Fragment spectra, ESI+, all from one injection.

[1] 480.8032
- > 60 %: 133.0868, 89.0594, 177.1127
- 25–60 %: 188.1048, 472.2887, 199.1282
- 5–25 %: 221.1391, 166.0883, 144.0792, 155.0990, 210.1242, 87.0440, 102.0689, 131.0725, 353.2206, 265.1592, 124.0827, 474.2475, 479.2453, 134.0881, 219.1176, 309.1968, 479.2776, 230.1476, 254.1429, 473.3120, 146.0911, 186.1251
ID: By mass alone: 146.0911 C5H12N3O2+, 89.0594 C4H9O2+, 87.0440 C4H7O2+. Possible markers: 89.0594 (polyethylene glycol unit). Formula: undetermined. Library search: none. It comes off at 3.6 min.

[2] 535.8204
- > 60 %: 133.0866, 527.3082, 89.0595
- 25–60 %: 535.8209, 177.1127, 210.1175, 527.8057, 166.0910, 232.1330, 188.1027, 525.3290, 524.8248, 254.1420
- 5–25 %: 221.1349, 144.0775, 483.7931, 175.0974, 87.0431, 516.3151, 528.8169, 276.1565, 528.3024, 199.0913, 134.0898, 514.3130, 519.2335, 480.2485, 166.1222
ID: By mass alone: 133.0866 C6H13O3+, 89.0595 C4H9O2+, 87.0431 C4H7O2+. Possible markers: 133.0866 (polyethylene glycol unit), 89.0595 (polyethylene glycol unit). Formula: undetermined. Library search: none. It comes off at 3.6 min.

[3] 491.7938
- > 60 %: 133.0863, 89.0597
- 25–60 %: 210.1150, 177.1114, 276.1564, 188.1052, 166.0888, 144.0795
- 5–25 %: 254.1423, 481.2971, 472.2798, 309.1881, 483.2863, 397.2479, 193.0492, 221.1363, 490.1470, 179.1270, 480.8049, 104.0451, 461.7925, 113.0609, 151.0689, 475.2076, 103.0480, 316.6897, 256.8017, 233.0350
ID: By mass alone: 133.0863 C6H13O3+, 89.0597 C4H9O2+. Possible markers: 133.0863 (polyethylene glycol unit), 89.0597 (polyethylene glycol unit). Formula: undetermined. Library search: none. It comes off at 3.6 min.

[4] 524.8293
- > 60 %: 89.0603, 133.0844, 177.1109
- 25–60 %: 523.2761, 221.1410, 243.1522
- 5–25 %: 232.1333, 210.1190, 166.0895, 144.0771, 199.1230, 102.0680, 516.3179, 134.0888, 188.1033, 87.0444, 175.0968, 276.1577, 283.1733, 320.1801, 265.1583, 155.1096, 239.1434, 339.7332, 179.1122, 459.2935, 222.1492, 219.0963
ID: By mass alone: 89.0603 C4H9O2+, 87.0444 C4H7O2+. Possible markers: 89.0603 (polyethylene glycol unit). Formula: undetermined. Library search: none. It comes off at 3.6 min.

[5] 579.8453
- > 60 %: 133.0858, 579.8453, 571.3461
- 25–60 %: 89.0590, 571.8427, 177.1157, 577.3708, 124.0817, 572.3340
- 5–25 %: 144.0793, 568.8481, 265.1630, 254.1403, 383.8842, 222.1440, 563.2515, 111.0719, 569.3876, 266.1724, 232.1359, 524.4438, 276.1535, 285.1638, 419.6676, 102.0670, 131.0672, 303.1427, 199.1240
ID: By mass alone: 89.0590 C4H9O2+. Possible markers: 89.0590 (polyethylene glycol unit). Formula: undetermined. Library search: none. It comes off at 3.7 min.

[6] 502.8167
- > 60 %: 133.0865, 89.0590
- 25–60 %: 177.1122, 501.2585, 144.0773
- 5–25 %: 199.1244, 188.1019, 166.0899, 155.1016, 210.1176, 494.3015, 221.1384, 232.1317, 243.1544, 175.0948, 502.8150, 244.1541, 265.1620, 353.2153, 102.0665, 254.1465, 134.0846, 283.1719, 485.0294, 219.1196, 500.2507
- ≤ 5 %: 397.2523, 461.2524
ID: By mass alone: 133.0865 C6H13O3+, 89.0590 C4H9O2+. Possible markers: 133.0865 (polyethylene glycol unit), 89.0590 (polyethylene glycol unit). Formula: undetermined. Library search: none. It comes off at 3.6 min.

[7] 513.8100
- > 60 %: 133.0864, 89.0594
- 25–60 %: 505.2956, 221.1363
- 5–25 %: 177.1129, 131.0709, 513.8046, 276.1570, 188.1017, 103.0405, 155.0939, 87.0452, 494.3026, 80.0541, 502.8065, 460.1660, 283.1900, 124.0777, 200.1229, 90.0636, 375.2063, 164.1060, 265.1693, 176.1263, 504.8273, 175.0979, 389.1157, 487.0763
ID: By mass alone: 133.0864 C6H13O3+, 131.0709 C6H11O3+, 89.0594 C4H9O2+. Possible markers: 133.0864 (polyethylene glycol unit), 89.0594 (polyethylene glycol unit). Formula: undetermined. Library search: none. It comes off at 3.6 min.

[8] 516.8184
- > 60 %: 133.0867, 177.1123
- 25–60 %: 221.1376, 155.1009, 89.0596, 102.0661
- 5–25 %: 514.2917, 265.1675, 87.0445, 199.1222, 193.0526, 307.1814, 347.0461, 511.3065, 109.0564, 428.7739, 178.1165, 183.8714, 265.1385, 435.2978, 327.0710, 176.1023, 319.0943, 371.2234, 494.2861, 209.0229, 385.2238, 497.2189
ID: By mass alone: 133.0867 C6H13O3+, 89.0596 C4H9O2+, 87.0445 C4H7O2+. Possible markers: 133.0867 (polyethylene glycol unit), 89.0596 (polyethylene glycol unit). Formula: undetermined. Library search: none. It comes off at 3.7 min.

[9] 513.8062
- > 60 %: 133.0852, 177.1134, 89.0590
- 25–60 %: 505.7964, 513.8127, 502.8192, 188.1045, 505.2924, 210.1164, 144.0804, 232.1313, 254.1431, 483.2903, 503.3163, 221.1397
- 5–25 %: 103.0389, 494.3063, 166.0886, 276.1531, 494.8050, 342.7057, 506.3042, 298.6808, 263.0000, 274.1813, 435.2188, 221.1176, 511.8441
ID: By mass alone: 144.0804 C10H10N+, 103.0389 C4H7O3+, 89.0590 C4H9O2+. Possible markers: 89.0590 (polyethylene glycol unit). Formula: undetermined. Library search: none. It comes off at 3.6 min.

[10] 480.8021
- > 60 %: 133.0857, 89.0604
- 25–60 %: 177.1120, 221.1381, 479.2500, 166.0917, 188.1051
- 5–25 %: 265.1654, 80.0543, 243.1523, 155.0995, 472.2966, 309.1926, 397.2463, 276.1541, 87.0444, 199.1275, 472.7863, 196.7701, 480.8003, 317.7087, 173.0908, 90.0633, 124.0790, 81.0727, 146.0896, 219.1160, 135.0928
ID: By mass alone: 89.0604 C4H9O2+, 87.0444 C4H7O2+. Possible markers: 89.0604 (polyethylene glycol unit). Formula: undetermined. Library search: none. It comes off at 3.6 min.

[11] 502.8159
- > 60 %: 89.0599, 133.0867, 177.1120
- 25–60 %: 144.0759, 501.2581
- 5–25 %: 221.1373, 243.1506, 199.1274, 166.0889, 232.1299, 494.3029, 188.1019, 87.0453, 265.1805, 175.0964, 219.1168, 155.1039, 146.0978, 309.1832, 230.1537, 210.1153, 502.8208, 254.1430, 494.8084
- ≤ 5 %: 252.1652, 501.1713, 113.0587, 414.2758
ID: By mass alone: 144.0759 C5H10N3O2+, 133.0867 C6H13O3+, 89.0599 C4H9O2+. Possible markers: 133.0867 (polyethylene glycol unit), 89.0599 (polyethylene glycol unit). Formula: undetermined. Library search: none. It comes off at 3.6 min.

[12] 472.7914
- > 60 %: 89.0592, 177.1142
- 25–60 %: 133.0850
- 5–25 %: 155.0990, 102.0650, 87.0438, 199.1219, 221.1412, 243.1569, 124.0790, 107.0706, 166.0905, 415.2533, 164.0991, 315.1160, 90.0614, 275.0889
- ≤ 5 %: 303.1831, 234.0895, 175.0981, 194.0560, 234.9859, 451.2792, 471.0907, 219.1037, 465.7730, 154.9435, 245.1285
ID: By mass alone: 107.0706 C4H11O3+, 102.0650 C3H8N3O+, 89.0592 C4H9O2+, 87.0438 C4H7O2+. Possible markers: 89.0592 (polyethylene glycol unit). Formula: undetermined. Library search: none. It comes off at 3.6 min.

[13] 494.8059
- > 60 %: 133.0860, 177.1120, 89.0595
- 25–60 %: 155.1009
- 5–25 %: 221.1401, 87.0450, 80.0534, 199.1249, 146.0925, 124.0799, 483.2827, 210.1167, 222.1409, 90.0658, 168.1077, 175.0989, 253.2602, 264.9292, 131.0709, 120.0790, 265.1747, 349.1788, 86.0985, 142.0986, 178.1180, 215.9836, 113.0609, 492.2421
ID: By mass alone: 133.0860 C6H13O3+, 131.0709 C6H11O3+, 89.0595 C4H9O2+. Possible markers: 133.0860 (polyethylene glycol unit), 89.0595 (polyethylene glycol unit). Formula: undetermined. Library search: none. It comes off at 3.6 min.

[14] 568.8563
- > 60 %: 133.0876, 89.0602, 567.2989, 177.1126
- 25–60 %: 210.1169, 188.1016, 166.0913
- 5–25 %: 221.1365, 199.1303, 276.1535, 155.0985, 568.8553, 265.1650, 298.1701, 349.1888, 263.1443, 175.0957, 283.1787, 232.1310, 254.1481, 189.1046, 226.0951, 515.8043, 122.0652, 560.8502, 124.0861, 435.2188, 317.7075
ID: By mass alone: 124.0861 C6H10N3+, 89.0602 C4H9O2+. Possible markers: 89.0602 (polyethylene glycol unit). Formula: undetermined. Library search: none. It comes off at 3.7 min.

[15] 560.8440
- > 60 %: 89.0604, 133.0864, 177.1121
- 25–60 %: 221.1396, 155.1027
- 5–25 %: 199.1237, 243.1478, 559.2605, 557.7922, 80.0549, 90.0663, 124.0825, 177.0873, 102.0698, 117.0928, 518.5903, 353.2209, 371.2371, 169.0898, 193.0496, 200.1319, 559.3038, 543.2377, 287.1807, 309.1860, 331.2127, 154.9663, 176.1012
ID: By mass alone: 133.0864 C6H13O3+, 89.0604 C4H9O2+. Possible markers: 133.0864 (polyethylene glycol unit), 89.0604 (polyethylene glycol unit). Formula: undetermined. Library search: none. It comes off at 3.7 min.

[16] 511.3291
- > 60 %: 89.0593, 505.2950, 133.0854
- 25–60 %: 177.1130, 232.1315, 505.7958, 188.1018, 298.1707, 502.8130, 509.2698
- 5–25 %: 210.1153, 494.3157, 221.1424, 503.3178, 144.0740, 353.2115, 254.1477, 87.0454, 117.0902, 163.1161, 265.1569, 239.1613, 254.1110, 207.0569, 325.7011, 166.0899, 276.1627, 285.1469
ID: Best ion formula, uncertain: C28H47O8+. This scan alone may not settle the call. Some main peaks are unassigned, so the spectrum may be mixed. It comes off at 3.6 min.

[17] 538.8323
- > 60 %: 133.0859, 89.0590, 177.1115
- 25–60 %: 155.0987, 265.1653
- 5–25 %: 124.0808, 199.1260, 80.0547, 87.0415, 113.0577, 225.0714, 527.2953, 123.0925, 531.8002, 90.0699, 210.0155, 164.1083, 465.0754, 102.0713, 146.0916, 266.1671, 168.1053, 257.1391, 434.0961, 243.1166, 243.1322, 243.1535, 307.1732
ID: By mass alone: 146.0916 C5H12N3O2+, 133.0859 C6H13O3+, 89.0590 C4H9O2+. Possible markers: 133.0859 (polyethylene glycol unit), 89.0590 (polyethylene glycol unit). Formula: undetermined. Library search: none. It comes off at 3.7 min.

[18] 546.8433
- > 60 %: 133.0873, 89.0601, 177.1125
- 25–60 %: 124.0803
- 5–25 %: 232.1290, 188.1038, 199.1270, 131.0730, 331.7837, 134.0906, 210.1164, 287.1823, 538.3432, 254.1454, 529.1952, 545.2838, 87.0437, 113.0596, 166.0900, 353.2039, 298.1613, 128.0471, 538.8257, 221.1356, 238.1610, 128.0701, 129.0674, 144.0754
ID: By mass alone: 89.0601 C4H9O2+, 87.0437 C4H7O2+. Possible markers: 89.0601 (polyethylene glycol unit). Formula: undetermined. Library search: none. It comes off at 3.7 min.

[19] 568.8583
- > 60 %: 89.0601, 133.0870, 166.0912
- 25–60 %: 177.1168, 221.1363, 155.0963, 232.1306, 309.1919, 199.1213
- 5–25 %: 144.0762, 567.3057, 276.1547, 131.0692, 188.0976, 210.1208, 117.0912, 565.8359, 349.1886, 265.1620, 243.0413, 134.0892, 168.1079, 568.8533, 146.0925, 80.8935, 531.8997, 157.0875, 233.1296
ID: By mass alone: 144.0762 C5H10N3O2+, 117.0912 C6H13O2+, 89.0601 C4H9O2+. Possible markers: 89.0601 (polyethylene glycol unit). Formula: undetermined. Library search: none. It comes off at 3.7 min.

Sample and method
Source: Homo sapiens
Instrument: maXis impact HD
Study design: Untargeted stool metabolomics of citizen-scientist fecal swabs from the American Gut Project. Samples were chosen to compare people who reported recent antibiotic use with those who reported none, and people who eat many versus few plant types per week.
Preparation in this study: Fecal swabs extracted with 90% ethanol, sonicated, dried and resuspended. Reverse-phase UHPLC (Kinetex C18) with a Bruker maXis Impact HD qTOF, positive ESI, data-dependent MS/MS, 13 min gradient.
Extract: 90% ethanol-water
Material: stool (fecal swab)
Method: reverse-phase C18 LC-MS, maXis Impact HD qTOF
Data set: American Gut Phase 1 - Metabolomics
Tags: human, stool, fecal, metabolome
